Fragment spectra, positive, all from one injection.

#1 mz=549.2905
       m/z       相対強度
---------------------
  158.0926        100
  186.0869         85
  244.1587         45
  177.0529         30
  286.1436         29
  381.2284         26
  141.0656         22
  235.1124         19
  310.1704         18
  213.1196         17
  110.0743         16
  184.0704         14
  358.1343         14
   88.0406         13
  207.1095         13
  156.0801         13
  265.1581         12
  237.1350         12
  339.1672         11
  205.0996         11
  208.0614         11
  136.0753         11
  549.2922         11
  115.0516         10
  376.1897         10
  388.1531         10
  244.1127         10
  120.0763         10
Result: Low-mass fragments fit 156.0801 C11H10N+, 141.0656 C6H9N2O2+, 136.0753 C8H10NO+. RT 3.5 min.

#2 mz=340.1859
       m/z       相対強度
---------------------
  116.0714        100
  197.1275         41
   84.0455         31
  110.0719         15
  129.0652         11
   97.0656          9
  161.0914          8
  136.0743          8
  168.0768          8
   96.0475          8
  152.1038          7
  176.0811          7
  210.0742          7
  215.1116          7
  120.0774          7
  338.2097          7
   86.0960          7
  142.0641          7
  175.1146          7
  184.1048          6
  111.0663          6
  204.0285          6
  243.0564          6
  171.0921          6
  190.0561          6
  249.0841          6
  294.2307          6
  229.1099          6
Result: Likely formula C16H25N3O5 ([M+H]+, ion C16H26N3O5+). RT 3.4 min.

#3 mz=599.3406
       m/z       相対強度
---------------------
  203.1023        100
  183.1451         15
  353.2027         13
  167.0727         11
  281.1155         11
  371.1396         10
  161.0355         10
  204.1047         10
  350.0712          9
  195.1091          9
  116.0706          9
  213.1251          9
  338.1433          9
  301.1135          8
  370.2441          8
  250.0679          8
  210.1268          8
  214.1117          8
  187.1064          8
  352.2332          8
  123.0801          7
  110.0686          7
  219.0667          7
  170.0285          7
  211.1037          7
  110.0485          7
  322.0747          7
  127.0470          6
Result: Low-mass fragments fit 123.0801 C8H11O+, 116.0706 C5H10NO2+. RT 3.2 min.

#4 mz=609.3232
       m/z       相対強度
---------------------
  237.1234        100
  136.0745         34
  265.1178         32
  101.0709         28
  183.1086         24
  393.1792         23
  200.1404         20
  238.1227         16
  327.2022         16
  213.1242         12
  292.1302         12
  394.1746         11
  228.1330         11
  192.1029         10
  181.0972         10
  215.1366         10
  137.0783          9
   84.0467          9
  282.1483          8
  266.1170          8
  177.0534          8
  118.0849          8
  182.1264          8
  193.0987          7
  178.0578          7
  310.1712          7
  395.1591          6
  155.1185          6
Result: Low-mass fragments fit 101.0709 C4H9N2O+. RT 3.3 min.

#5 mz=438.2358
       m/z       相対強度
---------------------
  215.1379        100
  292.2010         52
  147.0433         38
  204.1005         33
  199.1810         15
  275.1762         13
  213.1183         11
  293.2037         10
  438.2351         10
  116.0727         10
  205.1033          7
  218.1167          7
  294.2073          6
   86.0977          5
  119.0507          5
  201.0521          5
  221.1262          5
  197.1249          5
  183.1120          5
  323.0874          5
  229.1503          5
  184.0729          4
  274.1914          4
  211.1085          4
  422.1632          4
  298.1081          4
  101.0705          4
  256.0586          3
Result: [M+H]+ of C25H31N3O4; best candidate, uncertain: Dicoumaroyl Spermidine, O=C(C=Cc1ccc(O)cc1)NCCCCNCCCNC(=O)C=Cc1ccc(O)cc1. Estimated probability 0.53. RT 3.7 min.
Candidates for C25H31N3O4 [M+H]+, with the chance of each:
0.53 Dicoumaroyl Spermidine, O=C(C=Cc1ccc(O)cc1)NCCCCNCCCNC(=O)C=Cc1ccc(O)cc1
0.47 none of these
Peak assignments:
438.2351 precursor
292.2010 C16H26N3O2+
274.1914 C16H24N3O+
218.1167 C13H16NO2+
215.1379 C10H19N2O3+
204.1005 C12H14NO2+
183.1120 C9H15N2O2+
147.0433 C9H7O2+

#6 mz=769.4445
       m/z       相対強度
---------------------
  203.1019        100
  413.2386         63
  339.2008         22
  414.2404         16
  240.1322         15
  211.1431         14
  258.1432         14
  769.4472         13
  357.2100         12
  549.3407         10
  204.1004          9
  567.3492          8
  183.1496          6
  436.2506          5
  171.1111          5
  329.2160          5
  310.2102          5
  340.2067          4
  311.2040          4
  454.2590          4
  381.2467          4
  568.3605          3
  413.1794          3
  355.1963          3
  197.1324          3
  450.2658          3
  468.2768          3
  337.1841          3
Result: Best ion formula, uncertain: C35H61N8O11+. Estimated probability 0.69. RT 3.5 min.
Peak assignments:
769.4472 precursor
436.2506 C16H34N7O7+
357.2100 C15H33O9+
258.1432 C11H20N3O4+
240.1322 C9H16N6O2+•
211.1431 C11H19N2O2+
203.1019 C8H15N2O4+
183.1496 C10H19N2O+

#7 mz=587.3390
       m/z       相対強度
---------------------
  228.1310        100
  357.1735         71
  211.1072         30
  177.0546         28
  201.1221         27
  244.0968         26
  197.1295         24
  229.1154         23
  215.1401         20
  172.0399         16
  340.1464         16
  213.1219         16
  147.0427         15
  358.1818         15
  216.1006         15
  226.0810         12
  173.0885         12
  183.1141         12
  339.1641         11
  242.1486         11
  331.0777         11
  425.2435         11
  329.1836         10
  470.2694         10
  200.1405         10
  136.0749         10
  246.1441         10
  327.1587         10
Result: Best ion formula, uncertain: C26H47N6O9+. Estimated probability 0.54. RT 3.5 min.
Peak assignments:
358.1818 C12H28N3O9+
340.1464 C10H22N5O8+
331.0777 C12H15N2O9+
329.1836 C16H27NO6+•
246.1441 C10H20N3O4+
244.0968 C14H14NO3+
242.1486 C11H20N3O3+
229.1154 C8H15N5O3+•
226.0810 C9H12N3O4+
216.1006 C13H14NO2+
213.1219 C10H17N2O3+
211.1072 C10H15N2O3+
201.1221 C9H17N2O3+
177.0546 C10H9O3+
136.0749 C8H10NO+

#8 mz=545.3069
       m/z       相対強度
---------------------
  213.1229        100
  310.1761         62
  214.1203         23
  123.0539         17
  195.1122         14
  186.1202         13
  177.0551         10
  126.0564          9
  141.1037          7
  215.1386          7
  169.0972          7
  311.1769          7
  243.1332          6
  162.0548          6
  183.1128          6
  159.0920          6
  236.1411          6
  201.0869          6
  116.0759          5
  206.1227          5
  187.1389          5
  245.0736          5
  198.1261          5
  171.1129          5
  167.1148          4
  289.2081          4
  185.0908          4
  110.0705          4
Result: Likely formula C27H40N6O6 ([M+H]+, ion C27H41N6O6+). Estimated probability 0.73. RT 3.2 min.
Peak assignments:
310.1761 C15H24N3O4+
243.1332 C11H19N2O4+
215.1386 C10H19N2O3+
213.1229 C10H17N2O3+
195.1122 C10H15N2O2+
185.0908 C8H13N2O3+
183.1128 C9H15N2O2+
177.0551 C10H9O3+
171.1129 C8H15N2O2+
169.0972 C8H13N2O2+
162.0548 C9H8NO2+
159.0920 C10H11N2+
110.0705 C5H8N3+

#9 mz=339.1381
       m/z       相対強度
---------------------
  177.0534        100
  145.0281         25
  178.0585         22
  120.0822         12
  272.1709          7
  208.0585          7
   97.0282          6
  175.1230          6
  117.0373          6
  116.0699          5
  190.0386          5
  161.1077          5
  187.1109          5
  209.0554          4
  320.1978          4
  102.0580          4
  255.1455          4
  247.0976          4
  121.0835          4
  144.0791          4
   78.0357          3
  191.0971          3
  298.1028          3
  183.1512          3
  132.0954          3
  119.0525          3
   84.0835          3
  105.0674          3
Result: Low-mass fragments fit 116.0699 C5H10NO2+, 97.0282 C5H5O2+. RT 3.6 min.

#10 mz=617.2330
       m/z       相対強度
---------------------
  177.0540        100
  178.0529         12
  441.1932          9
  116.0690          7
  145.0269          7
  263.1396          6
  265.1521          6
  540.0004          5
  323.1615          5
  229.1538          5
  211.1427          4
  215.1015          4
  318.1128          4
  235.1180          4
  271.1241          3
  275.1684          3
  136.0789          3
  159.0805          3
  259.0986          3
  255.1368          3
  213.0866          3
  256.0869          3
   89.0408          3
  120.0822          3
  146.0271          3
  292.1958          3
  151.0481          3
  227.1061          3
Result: Best ion formula, uncertain: C30H37N2O12+. Estimated probability 0.56. RT 3.6 min.
Peak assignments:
229.1538 C11H21N2O3+
211.1427 C11H19N2O2+
177.0540 C10H9O3+

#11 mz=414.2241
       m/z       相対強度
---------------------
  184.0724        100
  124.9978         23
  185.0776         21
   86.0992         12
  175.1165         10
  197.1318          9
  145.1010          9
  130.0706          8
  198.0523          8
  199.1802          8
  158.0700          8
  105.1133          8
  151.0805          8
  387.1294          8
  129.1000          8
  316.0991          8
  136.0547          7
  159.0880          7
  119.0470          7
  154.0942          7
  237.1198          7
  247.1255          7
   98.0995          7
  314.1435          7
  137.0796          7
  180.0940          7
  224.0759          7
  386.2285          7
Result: Tentatively the lipid LPC 9:0;O (C17H36NO8P, [M+H]+). Estimated probability 0.61. RT 3.4 min.
Peak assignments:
386.2285 C16H37NO7P+
198.0523 C5H13NO5P+
197.1318 C15H17+
184.0724 C5H15NO4P+
145.1010 C11H13+
137.0796 C5H13O4+

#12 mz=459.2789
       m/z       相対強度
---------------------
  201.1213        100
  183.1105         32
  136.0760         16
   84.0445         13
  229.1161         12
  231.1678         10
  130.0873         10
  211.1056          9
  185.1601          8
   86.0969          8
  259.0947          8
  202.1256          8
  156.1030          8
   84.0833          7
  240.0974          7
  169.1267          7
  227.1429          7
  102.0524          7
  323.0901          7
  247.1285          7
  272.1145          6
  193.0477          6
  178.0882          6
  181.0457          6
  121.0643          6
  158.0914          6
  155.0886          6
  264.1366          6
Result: Low-mass fragments fit 158.0914 C6H12N3O2+, 136.0760 C8H10NO+, 121.0643 C8H9O+, 86.0969 C5H12N+, 84.0445 C4H6NO+. RT 3.4 min.

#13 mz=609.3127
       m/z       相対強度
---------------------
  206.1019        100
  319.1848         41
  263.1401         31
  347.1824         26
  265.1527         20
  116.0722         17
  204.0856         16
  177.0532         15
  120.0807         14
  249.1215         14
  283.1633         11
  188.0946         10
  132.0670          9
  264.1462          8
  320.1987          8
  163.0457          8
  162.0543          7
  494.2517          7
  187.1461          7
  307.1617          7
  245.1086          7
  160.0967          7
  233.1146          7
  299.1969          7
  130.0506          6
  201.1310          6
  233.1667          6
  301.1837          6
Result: Low-mass fragments fit 160.0967 C7H14NO3+, 120.0807 C8H10N+. RT 3.6 min.

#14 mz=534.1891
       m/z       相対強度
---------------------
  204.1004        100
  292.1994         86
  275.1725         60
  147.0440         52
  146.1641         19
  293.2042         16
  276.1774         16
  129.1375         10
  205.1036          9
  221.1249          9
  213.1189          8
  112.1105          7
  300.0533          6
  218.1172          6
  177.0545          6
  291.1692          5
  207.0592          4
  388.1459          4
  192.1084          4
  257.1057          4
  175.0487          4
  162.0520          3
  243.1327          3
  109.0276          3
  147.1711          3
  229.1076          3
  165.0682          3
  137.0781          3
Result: Likely formula C25H31N3O8S ([M+H]+, ion C25H32N3O8S+). Likely class: Organic sulfuric acids and derivatives. Estimated probability 0.88. RT 3.5 min.
Candidates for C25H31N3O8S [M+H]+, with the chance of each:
0.12 O=C(C=Cc1ccc(O)cc1)NCCCCNCCCNC(=O)C=Cc1ccc(O)c(OS(=O)(=O)O)c1 (in silico)
0.05 O=C(C=Cc1ccc(O)cc1)NCCCCNCCCNC(=O)C=Cc1ccc(OS(=O)(=O)O)c(O)c1 (in silico)
0.83 none of these
Peak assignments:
300.0533 C12H14NO6S+
291.1692 C16H23N2O3+
218.1172 C13H16NO2+
204.1004 C12H14NO2+
177.0545 C10H9O3+
147.0440 C9H7O2+
146.1641 C7H20N3+
129.1375 C7H17N2+

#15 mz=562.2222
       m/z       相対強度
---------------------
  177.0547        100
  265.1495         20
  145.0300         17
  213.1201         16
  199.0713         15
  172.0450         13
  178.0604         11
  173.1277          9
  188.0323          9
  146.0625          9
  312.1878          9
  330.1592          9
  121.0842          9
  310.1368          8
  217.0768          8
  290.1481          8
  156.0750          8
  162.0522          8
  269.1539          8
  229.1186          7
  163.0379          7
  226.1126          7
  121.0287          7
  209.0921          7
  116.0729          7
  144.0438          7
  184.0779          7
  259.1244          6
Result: Best ion formula, uncertain: C27H36N3O8S+. A better scan would help confirm this. Estimated probability 0.60. RT 3.6 min.
Peak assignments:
330.1592 C21H20N3O+
310.1368 C18H20N3S+
290.1481 C15H20N3O3+
269.1539 C18H21O2+
265.1495 C15H23NOS+•
229.1186 C10H17N2O4+
209.0921 C10H13N2O3+
199.0713 C8H11N2O4+
184.0779 C9H14NOS+
177.0547 C10H9O3+
173.1277 C8H17N2O2+
172.0450 C3H10NO7+
163.0379 C9H7O3+
146.0625 C6H12NOS+
144.0438 C9H6NO+
121.0287 C7H5O2+

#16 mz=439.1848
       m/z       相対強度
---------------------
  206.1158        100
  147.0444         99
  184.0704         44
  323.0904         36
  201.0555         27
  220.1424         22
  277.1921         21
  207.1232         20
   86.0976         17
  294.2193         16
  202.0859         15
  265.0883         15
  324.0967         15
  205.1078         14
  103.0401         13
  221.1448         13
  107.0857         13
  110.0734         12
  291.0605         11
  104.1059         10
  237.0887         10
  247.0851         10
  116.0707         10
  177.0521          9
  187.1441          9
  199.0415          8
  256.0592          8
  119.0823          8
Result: Low-mass fragments fit 116.0707 C5H10NO2+, 107.0857 C8H11+. RT 3.6 min.

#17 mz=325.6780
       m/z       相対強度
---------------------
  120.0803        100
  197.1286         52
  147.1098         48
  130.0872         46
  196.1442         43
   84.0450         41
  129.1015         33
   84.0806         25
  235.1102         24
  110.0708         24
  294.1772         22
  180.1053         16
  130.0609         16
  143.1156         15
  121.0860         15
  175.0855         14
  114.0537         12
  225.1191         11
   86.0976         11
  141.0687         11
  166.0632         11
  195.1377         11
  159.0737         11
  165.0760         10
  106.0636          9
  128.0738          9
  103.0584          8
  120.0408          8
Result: Low-mass fragments fit 120.0803 C8H10N+, 110.0708 C5H8N3+, 84.0806 C5H10N+. RT 3.2 min.

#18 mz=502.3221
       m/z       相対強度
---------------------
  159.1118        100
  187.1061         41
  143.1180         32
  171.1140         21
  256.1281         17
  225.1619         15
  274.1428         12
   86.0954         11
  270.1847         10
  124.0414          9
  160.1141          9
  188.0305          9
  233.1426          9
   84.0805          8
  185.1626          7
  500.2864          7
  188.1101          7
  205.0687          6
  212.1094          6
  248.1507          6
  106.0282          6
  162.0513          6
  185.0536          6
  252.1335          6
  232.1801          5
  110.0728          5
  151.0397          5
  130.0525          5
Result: Best ion formula, uncertain: C23H44N5O7+. Estimated probability 0.55. RT 3.4 min.
Candidates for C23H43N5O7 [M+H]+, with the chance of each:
0.05 COC(=O)C(CC(C)C)NC(=O)C(NC(=O)C(CO)NC(=O)C(NC(=O)C(C)N)C(C)C)C(C)C
0.05 CCC(C)C(N)C(=O)NCC(=O)NC(CO)C(=O)NC(C(=O)NC(C(=O)O)C(C)CC)C(C)CC
0.90 none of these
Peak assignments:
274.1428 C16H20NO3+
270.1847 C18H24NO+
256.1281 C11H18N3O4+
252.1335 C12H18N3O3+
248.1507 C12H18N5O+
232.1801 C14H22N3+
188.0305 C5H6N3O5+
162.0513 C4H8N3O4+
159.1118 C7H15N2O2+
143.1180 C7H15N2O+
106.0282 C6H4NO+
86.0954 C5H12N+
84.0805 C5H10N+

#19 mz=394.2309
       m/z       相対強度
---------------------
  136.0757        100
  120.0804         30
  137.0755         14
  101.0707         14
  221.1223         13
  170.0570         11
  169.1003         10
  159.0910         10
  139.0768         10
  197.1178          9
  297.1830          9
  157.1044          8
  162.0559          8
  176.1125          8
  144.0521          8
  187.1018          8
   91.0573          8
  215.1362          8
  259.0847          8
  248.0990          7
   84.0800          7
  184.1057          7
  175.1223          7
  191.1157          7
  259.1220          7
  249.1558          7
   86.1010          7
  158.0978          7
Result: Low-mass fragments fit 169.1003 C13H13+, 159.0910 C10H11N2+, 136.0757 C8H10NO+, 120.0804 C8H10N+, 101.0707 C4H9N2O+, 84.0800 C5H10N+. RT 3.4 min.

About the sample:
Sample origin: Mus musculus
Acquired on: maXis
Treatment: gavage of Glycocholic acid
Material: caecum
Method: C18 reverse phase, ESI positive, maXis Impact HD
Extract: methanol-water (7:3)
Background: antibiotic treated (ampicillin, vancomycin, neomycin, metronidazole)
Health: healthy
Dataset: Antibiotic Mice All Tissue
Accession: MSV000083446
